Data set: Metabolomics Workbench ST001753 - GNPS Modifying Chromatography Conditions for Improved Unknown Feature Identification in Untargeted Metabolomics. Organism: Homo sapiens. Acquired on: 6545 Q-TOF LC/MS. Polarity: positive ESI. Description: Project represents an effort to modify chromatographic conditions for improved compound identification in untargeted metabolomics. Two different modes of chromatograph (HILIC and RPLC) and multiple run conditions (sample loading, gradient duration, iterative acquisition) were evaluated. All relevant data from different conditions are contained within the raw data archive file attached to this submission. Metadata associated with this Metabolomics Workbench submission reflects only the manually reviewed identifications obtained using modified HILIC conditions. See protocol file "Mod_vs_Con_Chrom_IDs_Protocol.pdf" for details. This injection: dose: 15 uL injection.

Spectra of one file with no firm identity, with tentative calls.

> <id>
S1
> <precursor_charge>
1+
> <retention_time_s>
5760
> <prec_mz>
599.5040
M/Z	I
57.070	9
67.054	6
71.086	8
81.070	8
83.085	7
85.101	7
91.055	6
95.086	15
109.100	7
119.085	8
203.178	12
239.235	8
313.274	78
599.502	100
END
Best ion formula, uncertain: C39H67O4+.
Annotated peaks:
- 57.070 = C4H9+
- 67.054 = C5H7+
- 71.086 = C5H11+
- 81.070 = C6H9+
- 83.085 = C6H11+
- 85.101 = C6H13+
- 91.055 = C7H7+
- 95.086 = C7H11+
- 109.100 = C8H13+
- 119.085 = C9H11+
- 203.178 = C15H23+
- 313.274 = C19H37O3+
- 599.502 = C39H67O4+ precursor

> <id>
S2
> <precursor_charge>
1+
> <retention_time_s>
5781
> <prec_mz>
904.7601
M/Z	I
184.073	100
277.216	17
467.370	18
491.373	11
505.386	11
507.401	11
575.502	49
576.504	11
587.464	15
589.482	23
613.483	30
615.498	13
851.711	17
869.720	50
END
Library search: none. Formula: undetermined. Neutral losses: H2O + NH3 to 869.720.

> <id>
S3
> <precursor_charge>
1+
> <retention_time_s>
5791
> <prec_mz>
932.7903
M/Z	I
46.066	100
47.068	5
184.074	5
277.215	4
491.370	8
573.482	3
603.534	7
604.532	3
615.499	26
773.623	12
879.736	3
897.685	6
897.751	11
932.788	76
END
Best ion formula, uncertain: C57H106NO8+.
Annotated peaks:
- 603.534 = C39H71O4+
- 615.499 = C39H67O5+
- 897.751 = C57H101O7+ (H2O + NH3 lost)
- 932.788 = C57H106NO8+ precursor

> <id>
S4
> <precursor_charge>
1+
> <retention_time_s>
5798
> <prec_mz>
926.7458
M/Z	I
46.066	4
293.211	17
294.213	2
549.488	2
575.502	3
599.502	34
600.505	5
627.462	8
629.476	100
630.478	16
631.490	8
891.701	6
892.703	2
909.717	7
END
Best ion formula, uncertain: C57H100NO8+.
Annotated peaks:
- 293.211 = C18H29O3+
- 599.502 = C39H67O4+
- 627.462 = C39H63O6+
- 629.476 = C39H65O6+
- 909.717 = C57H97O8+ (NH3 lost)

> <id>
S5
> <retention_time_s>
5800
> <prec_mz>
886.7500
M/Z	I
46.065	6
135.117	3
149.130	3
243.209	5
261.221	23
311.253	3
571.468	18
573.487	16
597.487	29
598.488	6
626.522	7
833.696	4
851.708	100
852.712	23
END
The ion is C55H100NO7+.

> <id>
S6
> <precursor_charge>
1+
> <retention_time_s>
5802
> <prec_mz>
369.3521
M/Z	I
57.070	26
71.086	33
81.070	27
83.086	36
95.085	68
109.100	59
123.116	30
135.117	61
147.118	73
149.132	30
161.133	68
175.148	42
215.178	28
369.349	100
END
The ion is C27H45+. Class: Steroids and steroid derivatives.
Annotated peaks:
- 57.070 = C4H9+
- 71.086 = C5H11+
- 81.070 = C6H9+
- 83.086 = C6H11+
- 95.085 = C7H11+
- 109.100 = C8H13+
- 123.116 = C9H15+
- 135.117 = C10H15+
- 149.132 = C11H17+
- 161.133 = C12H17+
- 175.148 = C13H19+
- 215.178 = C16H23+
- 369.349 = C27H45+ precursor

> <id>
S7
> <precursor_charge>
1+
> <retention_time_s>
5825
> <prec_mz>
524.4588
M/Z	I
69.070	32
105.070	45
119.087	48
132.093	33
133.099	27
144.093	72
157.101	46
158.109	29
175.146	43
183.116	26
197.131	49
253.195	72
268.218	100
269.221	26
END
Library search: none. Formula: undetermined. Fragments with one fitting formula: 157.101 C12H13+, 69.070 C5H9+.

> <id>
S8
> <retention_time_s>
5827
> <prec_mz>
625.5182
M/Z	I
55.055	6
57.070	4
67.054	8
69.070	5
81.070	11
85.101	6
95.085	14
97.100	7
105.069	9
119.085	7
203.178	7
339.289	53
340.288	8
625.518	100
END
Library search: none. Formula: undetermined. Fragments with one fitting formula: 119.085 C9H11+, 105.069 C8H9+, 85.101 C6H13+, 81.070 C6H9+, 69.070 C5H9+, 67.054 C5H7+.

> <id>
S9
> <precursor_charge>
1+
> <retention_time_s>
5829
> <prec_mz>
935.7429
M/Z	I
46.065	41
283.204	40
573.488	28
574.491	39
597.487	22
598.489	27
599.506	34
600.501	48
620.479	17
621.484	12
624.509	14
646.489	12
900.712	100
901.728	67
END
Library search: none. Formula: undetermined. Fragments with one fitting formula: 46.065 C2H8N+.

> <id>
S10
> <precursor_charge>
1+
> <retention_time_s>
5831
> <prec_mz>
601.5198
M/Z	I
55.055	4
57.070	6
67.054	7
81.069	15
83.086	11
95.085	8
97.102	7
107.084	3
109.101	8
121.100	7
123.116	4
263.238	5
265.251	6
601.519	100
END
Likely formula C39H70O5 ([M+H-H2O]+, ion C39H69O4+). Class: Glycerolipids.
Annotated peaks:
- 55.055 = C4H7+
- 57.070 = C4H9+
- 67.054 = C5H7+
- 81.069 = C6H9+
- 83.086 = C6H11+
- 95.085 = C7H11+
- 97.102 = C7H13+
- 109.101 = C8H13+
- 121.100 = C9H13+
- 123.116 = C9H15+
- 265.251 = C18H33O+
- 601.519 = C39H69O4+ precursor

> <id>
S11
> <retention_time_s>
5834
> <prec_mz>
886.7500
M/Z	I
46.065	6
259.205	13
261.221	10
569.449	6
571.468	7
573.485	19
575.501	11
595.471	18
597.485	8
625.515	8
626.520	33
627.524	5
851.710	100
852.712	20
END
Best ion formula, uncertain: C55H100NO7+.
Annotated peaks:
- 259.205 = C18H27O+
- 261.221 = C18H29O+
- 575.501 = C37H67O4+
- 851.710 = C55H95O6+ (H2O + NH3 lost)

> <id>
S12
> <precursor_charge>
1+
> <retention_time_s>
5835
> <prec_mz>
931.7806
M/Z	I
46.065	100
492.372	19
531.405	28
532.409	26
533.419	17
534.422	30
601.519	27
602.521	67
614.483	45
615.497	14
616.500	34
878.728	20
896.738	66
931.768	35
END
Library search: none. Formula: undetermined. Fragments with one fitting formula: 46.065 C2H8N+.

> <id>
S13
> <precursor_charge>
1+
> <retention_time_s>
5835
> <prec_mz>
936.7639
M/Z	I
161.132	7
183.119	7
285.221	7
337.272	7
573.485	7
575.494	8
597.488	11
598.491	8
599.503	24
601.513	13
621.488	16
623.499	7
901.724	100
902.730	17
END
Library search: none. Formula: undetermined. Neutral losses: H2O + NH3 to 901.724. Fragments with one fitting formula: 161.132 C12H17+.

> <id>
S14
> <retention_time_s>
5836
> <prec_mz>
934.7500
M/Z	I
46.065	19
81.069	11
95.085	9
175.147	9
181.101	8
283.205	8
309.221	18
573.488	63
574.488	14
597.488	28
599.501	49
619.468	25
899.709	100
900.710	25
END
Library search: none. Formula: undetermined. Neutral losses: H2O + NH3 to 899.709. Fragments with one fitting formula: 95.085 C7H11+, 81.069 C6H9+, 46.065 C2H8N+.

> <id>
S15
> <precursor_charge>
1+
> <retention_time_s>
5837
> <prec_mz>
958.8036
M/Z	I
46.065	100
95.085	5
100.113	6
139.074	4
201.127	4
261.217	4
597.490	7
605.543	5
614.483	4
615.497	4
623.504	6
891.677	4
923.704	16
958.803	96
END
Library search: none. Formula: undetermined. Fragments with one fitting formula: 95.085 C7H11+, 46.065 C2H8N+.
